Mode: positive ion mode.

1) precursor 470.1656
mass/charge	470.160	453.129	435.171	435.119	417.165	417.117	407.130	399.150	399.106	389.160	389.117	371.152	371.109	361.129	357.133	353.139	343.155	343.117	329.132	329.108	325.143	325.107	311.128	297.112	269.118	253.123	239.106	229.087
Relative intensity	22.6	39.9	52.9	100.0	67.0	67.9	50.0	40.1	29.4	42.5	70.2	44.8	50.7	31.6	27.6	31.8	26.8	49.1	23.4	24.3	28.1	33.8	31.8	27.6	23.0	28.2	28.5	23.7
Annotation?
Tentative composition C21H28NO11+. Eluted at 3.8 min.

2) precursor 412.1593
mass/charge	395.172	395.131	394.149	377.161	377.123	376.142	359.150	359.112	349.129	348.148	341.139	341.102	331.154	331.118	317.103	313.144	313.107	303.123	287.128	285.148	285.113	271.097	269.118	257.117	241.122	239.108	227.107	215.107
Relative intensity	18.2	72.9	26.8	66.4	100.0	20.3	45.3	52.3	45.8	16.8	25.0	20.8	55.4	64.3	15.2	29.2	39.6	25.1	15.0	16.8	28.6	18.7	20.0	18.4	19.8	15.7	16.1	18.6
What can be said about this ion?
Likely formula C19H22O9 ([M+NH4]+, ion C19H26NO9+). Eluted at 3.8 min.
Assigned peaks: 359.112 = C19H19O7+; 349.129 = C18H21O7+; 341.102 = C19H17O6+; 331.118 = C18H19O6+; 317.103 = C17H17O6+; 313.107 = C18H17O5+; 303.123 = C17H19O5+; 287.128 = C17H19O4+; 285.148 = C18H21O3+; 285.113 = C17H17O4+; 271.097 = C16H15O4+; 269.118 = C17H17O3+; 257.117 = C16H17O3+; 241.122 = C16H17O2+; 239.108 = C16H15O2+; 227.107 = C15H15O2+; 215.107 = C14H15O2+

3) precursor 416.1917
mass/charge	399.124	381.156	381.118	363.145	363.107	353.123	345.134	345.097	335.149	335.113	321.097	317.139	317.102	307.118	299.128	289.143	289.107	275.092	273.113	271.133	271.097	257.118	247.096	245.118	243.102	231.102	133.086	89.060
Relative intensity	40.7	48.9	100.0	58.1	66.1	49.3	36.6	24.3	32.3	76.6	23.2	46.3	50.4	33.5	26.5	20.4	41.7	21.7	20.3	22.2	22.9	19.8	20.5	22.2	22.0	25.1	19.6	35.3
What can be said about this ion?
Likely formula C19H26O9 ([M+NH4]+, ion C19H30NO9+). Eluted at 3.7 min.
Assigned peaks: 381.156 = C19H25O8+; 363.145 = C19H23O7+; 353.123 = C17H21O8+; 345.134 = C19H21O6+; 335.149 = C18H23O6+; 335.113 = C17H19O7+; 321.097 = C16H17O7+; 317.139 = C18H21O5+; 317.102 = C17H17O6+; 307.118 = C16H19O6+; 299.128 = C18H19O4+; 289.143 = C17H21O4+; 289.107 = C16H17O5+; 273.113 = C16H17O4+; 271.133 = C17H19O3+; 271.097 = C16H15O4+; 257.118 = C16H17O3+; 133.086 = C6H13O3+; 89.060 = C4H9O2+

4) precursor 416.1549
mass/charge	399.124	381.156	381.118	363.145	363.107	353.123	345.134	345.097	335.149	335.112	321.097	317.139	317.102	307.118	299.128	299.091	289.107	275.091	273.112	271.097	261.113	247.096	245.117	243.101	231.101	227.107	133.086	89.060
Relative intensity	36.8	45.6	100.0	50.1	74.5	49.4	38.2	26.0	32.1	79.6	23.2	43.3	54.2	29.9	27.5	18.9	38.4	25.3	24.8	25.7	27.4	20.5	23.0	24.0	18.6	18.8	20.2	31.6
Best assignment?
Likely formula C18H22O10 ([M+NH4]+, ion C18H26NO10+). Eluted at 3.6 min.

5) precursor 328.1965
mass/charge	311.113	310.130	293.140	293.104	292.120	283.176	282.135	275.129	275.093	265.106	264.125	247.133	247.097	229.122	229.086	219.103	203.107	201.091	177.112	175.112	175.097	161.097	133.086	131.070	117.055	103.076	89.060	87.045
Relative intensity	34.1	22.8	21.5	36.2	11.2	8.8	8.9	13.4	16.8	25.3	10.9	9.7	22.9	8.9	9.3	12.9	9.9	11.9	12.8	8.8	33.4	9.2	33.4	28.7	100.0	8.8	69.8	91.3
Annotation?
Candidate ion formulas, none certain: C13H30NO8+ 0.66. If right, neutral C13H26O8, [M+NH4]+. If C13H30NO8+: fragments: 283.176 C12H27O7+, 177.112 C8H17O4+, 175.112 C12H15O+, 175.097 C8H15O4+, 161.097 C11H13O+, 133.086 C6H13O3+, 131.070 C6H11O3+, 117.055 C5H9O3+, 103.076 C5H11O2+, 89.060 C4H9O2+, 87.045 C4H7O2+. Eluted at 3.7 min.

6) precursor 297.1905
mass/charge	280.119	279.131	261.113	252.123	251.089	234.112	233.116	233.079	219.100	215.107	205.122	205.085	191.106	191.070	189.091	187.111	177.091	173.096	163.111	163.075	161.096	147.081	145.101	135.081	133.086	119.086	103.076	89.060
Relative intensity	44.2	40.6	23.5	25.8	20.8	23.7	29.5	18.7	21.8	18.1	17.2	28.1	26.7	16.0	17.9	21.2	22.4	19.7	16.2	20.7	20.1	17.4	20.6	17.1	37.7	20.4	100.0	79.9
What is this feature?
Small ions: 135.081 C9H11O+, 133.086 C6H13O3+, 119.086 C9H11+, 103.076 C5H11O2+, 89.060 C4H9O2+. Eluted at 3.7 min.

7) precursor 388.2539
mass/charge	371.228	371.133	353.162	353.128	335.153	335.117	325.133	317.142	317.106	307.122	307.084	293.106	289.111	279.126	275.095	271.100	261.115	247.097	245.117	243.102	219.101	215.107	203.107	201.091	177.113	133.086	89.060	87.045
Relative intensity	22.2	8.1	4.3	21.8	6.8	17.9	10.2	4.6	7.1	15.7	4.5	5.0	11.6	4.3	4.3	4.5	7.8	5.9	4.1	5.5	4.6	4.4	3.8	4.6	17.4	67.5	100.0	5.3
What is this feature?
Tentatively Octaethylene glycol, OCCOCCOCCOCCOCCOCCOCCOCCO (C16H34O9, [M+NH4]+). Likely class: Organooxygen compounds. Eluted at 3.6 min.
Assigned peaks: 371.228 = C16H35O9+; 201.091 = C13H13O2+; 177.113 = C8H17O4+; 133.086 = C6H13O3+; 89.060 = C4H9O2+; 87.045 = C4H7O2+
Candidates for C16H34O9 [M+NH4]+, with the chance of each: Octaethylene glycol, OCCOCCOCCOCCOCCOCCOCCOCCO, p=0.61; other, p=0.39

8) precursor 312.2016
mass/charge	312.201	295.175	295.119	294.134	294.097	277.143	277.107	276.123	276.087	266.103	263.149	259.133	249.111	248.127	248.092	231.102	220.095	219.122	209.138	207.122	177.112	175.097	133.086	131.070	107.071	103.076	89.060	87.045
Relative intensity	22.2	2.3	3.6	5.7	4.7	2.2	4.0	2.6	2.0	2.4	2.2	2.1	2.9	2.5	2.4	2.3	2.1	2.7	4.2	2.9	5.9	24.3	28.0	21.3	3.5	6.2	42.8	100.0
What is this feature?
Likely formula C13H26O7 ([M+NH4]+, ion C13H30NO7+). Eluted at 3.8 min.
Assigned peaks: 312.201 = precursor; 209.138 = C9H21O5+; 177.112 = C8H17O4+; 133.086 = C6H13O3+; 131.070 = C6H11O3+; 103.076 = C5H11O2+; 89.060 = C4H9O2+; 87.045 = C4H7O2+
Candidates for C13H26O7 [M+NH4]+, with the chance of each: COCCOCCOCCOCCOCCC(=O)OC, p=0.29; OCCOCCOCCOCCOCCOCC1CO1, p=0.04; COCCOCCOCCOCCOCCOCC=O, p=0.04; other, p=0.63

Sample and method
Source given for the study: environmental samples
Acquired on: Q Exactive
Preparation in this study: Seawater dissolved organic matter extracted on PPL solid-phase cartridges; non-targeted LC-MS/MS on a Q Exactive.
Sample: setting: California Current Ecosystem, summer 2019; extract: PPL solid-phase extraction; material: seawater dissolved organic matter, PPL extract
Study: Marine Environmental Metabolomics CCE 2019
